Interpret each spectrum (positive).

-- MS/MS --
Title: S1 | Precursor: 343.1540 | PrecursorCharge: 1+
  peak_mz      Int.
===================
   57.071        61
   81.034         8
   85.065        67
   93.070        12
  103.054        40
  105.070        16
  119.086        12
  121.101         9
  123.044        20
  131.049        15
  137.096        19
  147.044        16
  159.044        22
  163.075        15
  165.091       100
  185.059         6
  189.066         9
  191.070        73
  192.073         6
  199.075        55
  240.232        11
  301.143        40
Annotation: Fragments with one fitting formula: 137.096 C9H13O+, 131.049 C9H7O+, 123.044 C7H7O2+, 119.086 C9H11+, 105.070 C8H9+, 103.054 C8H7+, 93.070 C7H9+, 85.065 C5H9O+, 81.034 C5H5O+. No formula scored well. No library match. Retention 4.8 min.

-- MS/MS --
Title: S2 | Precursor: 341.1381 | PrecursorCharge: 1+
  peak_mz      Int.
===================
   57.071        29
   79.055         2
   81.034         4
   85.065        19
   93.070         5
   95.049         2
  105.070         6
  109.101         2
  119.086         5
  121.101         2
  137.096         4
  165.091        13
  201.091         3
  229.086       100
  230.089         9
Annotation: Fragments with one fitting formula: 105.070 C8H9+, 85.065 C5H9O+. No formula scored well. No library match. Retention 4.6 min.

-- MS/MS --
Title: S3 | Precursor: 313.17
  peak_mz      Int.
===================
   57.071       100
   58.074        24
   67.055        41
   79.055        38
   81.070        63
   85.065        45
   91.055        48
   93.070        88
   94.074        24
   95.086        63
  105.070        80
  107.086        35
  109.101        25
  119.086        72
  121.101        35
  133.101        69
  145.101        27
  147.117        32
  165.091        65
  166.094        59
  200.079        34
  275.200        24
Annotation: Fragments with one fitting formula: 147.117 C11H15+, 145.101 C11H13+, 133.101 C10H13+, 119.086 C9H11+, 109.101 C8H13+, 107.086 C8H11+, 105.070 C8H9+, 95.086 C7H11+, 93.070 C7H9+, 91.055 C7H7+, 85.065 C5H9O+, 81.070 C6H9+, 79.055 C6H7+. No formula scored well. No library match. Retention 4.8 min.

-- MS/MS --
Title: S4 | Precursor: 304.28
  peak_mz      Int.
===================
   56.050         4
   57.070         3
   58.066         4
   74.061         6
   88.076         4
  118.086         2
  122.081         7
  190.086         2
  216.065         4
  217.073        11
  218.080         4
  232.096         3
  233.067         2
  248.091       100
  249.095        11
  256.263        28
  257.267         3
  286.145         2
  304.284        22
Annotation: Fragments with one fitting formula: 74.061 C3H8NO+. No formula scored well. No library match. Retention 4.7 min.

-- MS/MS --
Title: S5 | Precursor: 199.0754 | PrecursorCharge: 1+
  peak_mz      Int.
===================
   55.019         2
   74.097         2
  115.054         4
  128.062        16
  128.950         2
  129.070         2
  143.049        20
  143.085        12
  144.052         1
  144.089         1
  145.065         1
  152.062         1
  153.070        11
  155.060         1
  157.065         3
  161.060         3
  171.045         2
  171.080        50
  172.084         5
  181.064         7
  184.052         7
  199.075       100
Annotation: Fragments with one fitting formula: 171.080 C12H11O+, 143.085 C11H11+, 115.054 C9H7+. No formula scored well. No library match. Retention 4.8 min.

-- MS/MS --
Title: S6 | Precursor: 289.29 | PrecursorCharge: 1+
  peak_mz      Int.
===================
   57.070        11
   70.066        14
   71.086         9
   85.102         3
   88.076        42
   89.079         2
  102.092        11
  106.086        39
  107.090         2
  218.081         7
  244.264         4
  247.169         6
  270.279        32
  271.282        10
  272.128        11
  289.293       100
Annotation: Fragments with one fitting formula: 88.076 C4H10NO+, 85.102 C6H13+, 71.086 C5H11+, 70.066 C4H8N+. No formula scored well. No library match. Retention 4.7 min.

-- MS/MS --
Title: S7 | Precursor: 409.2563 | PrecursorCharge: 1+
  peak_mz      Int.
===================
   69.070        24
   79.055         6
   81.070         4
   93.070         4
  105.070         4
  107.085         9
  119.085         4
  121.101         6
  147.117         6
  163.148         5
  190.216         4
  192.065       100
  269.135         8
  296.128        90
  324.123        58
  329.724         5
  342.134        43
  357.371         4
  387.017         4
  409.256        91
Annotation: Fragments with one fitting formula: 147.117 C11H15+, 107.085 C8H11+, 79.055 C6H7+, 69.070 C5H9+. No formula scored well. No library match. Retention 4.7 min.

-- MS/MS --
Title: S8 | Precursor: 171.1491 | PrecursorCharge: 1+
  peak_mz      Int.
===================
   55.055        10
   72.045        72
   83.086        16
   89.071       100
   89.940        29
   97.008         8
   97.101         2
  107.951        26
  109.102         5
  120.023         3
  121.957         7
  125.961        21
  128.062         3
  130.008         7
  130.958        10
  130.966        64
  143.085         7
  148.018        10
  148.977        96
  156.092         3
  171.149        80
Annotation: Fragments with one fitting formula: 89.071 C3H9N2O+, 83.086 C6H11+, 72.045 C3H6NO+, 55.055 C4H7+. No formula scored well. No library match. Retention 4.8 min.

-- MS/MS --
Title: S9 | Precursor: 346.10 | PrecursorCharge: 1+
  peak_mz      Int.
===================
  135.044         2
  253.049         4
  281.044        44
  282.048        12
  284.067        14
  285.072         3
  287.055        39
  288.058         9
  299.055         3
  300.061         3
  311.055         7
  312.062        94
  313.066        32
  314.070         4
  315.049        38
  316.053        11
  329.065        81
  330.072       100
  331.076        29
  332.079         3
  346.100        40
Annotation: Ion formula C18H17O7+; adduct and structure open. The selected precursor is its M+1 isotope peak. Estimated probability 0.98. Retention 4.5 min.

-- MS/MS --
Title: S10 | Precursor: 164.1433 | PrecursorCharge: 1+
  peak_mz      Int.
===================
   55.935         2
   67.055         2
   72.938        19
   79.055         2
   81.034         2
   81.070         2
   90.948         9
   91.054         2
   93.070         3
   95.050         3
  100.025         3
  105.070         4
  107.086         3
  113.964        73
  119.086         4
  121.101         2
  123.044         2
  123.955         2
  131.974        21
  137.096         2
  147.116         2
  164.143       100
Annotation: Likely inorganic or metal-containing ion. A better scan would help confirm this. Estimated probability 0.78. Retention 4.8 min.

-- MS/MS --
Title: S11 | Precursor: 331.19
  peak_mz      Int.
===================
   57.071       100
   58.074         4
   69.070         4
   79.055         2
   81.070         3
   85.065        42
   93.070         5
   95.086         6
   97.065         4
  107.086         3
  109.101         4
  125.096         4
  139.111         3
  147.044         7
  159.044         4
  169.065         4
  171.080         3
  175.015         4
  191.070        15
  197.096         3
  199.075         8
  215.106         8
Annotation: Fragments with one fitting formula: 95.086 C7H11+, 85.065 C5H9O+. No formula scored well. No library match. Retention 4.8 min.

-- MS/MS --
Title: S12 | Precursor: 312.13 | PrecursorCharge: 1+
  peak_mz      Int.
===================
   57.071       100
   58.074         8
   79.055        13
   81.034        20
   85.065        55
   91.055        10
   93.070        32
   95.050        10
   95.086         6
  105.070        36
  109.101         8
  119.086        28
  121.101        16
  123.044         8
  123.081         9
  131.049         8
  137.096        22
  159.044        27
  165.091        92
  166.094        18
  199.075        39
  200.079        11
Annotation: Fragments with one fitting formula: 137.096 C9H13O+, 123.081 C8H11O+, 123.044 C7H7O2+, 109.101 C8H13+, 105.070 C8H9+, 95.086 C7H11+, 95.050 C6H7O+, 93.070 C7H9+, 91.055 C7H7+, 85.065 C5H9O+, 81.034 C5H5O+, 79.055 C6H7+. No formula scored well. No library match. Retention 4.8 min.

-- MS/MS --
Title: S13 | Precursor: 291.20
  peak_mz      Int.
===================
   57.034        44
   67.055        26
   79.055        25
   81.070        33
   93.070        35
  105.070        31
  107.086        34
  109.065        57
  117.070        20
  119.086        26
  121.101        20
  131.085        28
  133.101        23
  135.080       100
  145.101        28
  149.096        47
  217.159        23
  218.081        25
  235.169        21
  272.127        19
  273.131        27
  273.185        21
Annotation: Fragments with one fitting formula: 81.070 C6H9+, 79.055 C6H7+, 67.055 C5H7+. No formula scored well. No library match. Retention 4.7 min.

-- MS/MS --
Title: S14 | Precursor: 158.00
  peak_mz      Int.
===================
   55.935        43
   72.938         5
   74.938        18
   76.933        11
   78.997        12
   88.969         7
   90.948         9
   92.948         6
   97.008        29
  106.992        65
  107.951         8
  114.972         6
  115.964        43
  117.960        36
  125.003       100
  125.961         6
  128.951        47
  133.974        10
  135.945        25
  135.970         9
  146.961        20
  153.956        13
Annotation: Likely inorganic or metal-containing ion. Estimated probability 0.80. Retention 4.7 min.

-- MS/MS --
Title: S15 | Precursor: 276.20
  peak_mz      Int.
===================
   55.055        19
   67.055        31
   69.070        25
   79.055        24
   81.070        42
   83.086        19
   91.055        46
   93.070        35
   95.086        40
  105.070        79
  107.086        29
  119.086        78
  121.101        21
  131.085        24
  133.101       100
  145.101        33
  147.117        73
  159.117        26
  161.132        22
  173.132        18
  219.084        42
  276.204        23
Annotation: Fragments with one fitting formula: 83.086 C6H11+, 69.070 C5H9+, 67.055 C5H7+. No formula scored well. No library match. Retention 4.6 min.

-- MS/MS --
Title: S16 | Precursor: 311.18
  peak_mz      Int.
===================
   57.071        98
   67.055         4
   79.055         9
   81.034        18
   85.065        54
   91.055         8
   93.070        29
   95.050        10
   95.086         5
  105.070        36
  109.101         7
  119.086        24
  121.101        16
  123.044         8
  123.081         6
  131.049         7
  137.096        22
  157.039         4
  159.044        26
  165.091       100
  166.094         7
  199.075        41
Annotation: Fragments with one fitting formula: 137.096 C9H13O+, 123.081 C8H11O+, 123.044 C7H7O2+, 119.086 C9H11+, 109.101 C8H13+, 105.070 C8H9+, 95.050 C6H7O+, 93.070 C7H9+, 91.055 C7H7+, 85.065 C5H9O+, 81.034 C5H5O+, 79.055 C6H7+. No formula scored well. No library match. Retention 4.8 min.

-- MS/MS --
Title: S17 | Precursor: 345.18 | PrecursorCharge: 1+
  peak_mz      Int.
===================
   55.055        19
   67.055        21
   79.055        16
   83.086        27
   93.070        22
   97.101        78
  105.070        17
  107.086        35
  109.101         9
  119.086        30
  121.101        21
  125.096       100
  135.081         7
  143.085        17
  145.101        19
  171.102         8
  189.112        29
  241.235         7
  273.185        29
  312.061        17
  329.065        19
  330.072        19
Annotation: Fragments with one fitting formula: 171.102 C9H15O3+, 145.101 C11H13+, 143.085 C11H11+, 135.081 C9H11O+, 125.096 C8H13O+, 119.086 C9H11+, 109.101 C8H13+, 107.086 C8H11+, 105.070 C8H9+, 97.101 C7H13+, 93.070 C7H9+, 83.086 C6H11+, 79.055 C6H7+, 67.055 C5H7+. No formula scored well. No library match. Retention 4.7 min.

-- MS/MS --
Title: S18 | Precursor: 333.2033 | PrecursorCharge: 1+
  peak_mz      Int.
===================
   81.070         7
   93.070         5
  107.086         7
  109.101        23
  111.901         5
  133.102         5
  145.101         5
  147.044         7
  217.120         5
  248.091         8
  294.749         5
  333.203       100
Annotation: Fragments with one fitting formula: 133.102 C10H13+, 109.101 C8H13+, 107.086 C8H11+, 93.070 C7H9+, 81.070 C6H9+. No formula scored well. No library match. Retention 4.6 min.

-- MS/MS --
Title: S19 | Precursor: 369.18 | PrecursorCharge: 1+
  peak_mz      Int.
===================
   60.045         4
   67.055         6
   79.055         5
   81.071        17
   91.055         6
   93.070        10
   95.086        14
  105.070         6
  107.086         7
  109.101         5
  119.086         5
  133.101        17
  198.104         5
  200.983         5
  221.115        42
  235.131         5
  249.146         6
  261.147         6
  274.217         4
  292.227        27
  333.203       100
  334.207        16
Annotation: Fragments with one fitting formula: 133.101 C10H13+, 119.086 C9H11+, 107.086 C8H11+, 105.070 C8H9+, 95.086 C7H11+, 93.070 C7H9+, 91.055 C7H7+. No formula scored well. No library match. Retention 4.8 min.

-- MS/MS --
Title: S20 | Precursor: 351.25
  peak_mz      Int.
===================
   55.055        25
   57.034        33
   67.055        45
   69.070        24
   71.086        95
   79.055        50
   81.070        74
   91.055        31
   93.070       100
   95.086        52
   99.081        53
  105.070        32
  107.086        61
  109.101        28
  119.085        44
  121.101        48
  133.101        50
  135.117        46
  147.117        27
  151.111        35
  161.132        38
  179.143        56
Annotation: Fragments with one fitting formula: 151.111 C10H15O+, 147.117 C11H15+, 135.117 C10H15+, 133.101 C10H13+, 119.085 C9H11+, 109.101 C8H13+, 107.086 C8H11+, 105.070 C8H9+, 99.081 C6H11O+, 95.086 C7H11+, 93.070 C7H9+, 91.055 C7H7+, 81.070 C6H9+, 79.055 C6H7+, 71.086 C5H11+, 69.070 C5H9+, 67.055 C5H7+, 57.034 C3H5O+. No formula scored well. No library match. Retention 4.8 min.

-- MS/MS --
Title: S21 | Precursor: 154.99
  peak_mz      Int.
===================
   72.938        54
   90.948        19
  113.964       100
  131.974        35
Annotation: Likely inorganic or metal-containing ion. Estimated probability 0.80. Retention 4.5 min.

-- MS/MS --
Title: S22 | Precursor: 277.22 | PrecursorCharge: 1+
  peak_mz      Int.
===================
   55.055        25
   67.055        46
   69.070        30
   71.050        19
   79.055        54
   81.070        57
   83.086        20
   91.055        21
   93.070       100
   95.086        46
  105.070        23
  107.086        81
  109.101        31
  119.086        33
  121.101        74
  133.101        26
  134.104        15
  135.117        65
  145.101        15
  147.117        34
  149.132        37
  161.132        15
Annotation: Fragments with one fitting formula: 71.050 C4H7O+, 69.070 C5H9+. No formula scored well. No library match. Retention 4.5 min.

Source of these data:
Organism or sample type: Euphorbiaceae
Mass spectrometer: Q-Exactive Plus
Preparation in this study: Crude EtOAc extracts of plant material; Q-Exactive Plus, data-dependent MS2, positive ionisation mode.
Method: Q-Exactive Plus, ddMS2, positive mode
Material: plant crude extract
Extract: ethyl acetate
Setting: New Caledonia
Project: New Caledonian Euphorbiaceae part1
Accession: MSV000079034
